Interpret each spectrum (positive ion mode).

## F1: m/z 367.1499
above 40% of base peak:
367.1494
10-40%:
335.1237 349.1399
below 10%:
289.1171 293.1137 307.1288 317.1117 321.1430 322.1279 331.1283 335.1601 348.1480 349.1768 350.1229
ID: Tentative composition C20H24NaO5+. This scan alone may not settle the call. Estimated probability 0.82. Retention time: 3.1 min.

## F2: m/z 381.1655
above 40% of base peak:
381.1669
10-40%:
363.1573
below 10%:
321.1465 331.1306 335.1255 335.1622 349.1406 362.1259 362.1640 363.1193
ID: Tentative composition C21H26NaO5+. This scan alone may not settle the call. Retention time: 3.1 min.

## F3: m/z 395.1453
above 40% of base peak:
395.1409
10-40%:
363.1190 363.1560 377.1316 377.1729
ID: Ion C21H24NaO6+, likely [M+Na]+ of C21H24O6; structure open. Retention time: 3.1 min.

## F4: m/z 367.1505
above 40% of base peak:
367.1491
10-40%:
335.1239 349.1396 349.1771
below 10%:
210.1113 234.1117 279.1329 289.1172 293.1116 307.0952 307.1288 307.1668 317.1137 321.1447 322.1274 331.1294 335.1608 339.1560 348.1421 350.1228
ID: Tentative composition C20H24NaO5+. This scan alone may not settle the call. Estimated probability 0.84. Retention time: 3.1 min.

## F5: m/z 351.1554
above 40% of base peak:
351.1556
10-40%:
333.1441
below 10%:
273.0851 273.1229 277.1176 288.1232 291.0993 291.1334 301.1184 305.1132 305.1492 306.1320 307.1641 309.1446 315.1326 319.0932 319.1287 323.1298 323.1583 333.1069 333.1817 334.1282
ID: Reads as metal adduct ion. Estimated probability 0.54. Retention time: 3.2 min.

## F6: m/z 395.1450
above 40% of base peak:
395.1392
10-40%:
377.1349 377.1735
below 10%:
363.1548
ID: Tentative composition C21H24NaO6+. Retention time: 3.2 min.

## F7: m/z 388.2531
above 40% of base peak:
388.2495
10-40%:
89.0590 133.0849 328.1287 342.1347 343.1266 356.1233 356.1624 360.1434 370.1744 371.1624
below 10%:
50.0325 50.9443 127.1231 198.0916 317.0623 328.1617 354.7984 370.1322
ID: Tentative composition C16H38NO9+. This scan alone may not settle the call. Retention time: 3.2 min.

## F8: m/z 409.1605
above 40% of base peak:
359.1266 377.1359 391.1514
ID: Tentative composition C22H26NaO6+. Retention time: 3.2 min.

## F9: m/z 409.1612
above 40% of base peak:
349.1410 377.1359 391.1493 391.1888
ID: Composition C22H26NaO6+; not identified further. Retention time: 3.3 min.

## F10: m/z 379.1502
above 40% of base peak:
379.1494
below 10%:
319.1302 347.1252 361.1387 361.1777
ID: Tentative composition C21H24NaO5+. Estimated probability 0.53. Retention time: 3.3 min.

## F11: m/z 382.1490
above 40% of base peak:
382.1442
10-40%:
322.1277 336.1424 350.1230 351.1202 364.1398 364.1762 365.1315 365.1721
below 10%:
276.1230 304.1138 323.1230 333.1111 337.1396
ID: Reads as metal adduct ion. This scan alone may not settle the call. Estimated probability 0.70. Retention time: 3.3 min.

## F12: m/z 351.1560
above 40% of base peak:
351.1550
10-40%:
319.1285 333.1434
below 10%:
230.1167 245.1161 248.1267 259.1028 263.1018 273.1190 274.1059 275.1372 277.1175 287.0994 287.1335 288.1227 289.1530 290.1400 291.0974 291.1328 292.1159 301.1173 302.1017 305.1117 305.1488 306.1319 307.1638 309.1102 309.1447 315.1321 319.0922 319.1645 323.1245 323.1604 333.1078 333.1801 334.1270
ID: Reads as metal adduct ion. Estimated probability 0.54. Retention time: 3.3 min.

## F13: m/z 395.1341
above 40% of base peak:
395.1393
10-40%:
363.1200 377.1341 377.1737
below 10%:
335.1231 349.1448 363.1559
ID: Tentative composition C19H23O9+. This scan alone may not settle the call. Retention time: 3.4 min.

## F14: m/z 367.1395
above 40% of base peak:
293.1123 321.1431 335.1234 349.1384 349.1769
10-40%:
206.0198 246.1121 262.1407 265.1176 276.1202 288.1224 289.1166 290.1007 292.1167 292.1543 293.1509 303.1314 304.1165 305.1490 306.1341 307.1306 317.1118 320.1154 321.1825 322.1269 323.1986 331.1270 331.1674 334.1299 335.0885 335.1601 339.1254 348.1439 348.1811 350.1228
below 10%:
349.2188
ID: Reads as metal adduct ion. Estimated probability 0.51. Retention time: 3.4 min.

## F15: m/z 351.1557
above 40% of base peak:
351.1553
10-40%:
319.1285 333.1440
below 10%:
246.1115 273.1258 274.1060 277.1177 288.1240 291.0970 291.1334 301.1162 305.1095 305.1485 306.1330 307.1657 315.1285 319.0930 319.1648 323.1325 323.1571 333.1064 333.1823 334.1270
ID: Reads as metal adduct ion. Estimated probability 0.54. Retention time: 3.4 min.

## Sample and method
Source given for the study: environmental samples
MS platform: Q Exactive
Study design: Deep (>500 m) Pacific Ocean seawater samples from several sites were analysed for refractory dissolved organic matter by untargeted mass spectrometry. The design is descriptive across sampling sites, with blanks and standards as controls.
Setting: Station M, Pacific, deep water (>500 m)
Material: deep seawater dissolved organic matter
Study: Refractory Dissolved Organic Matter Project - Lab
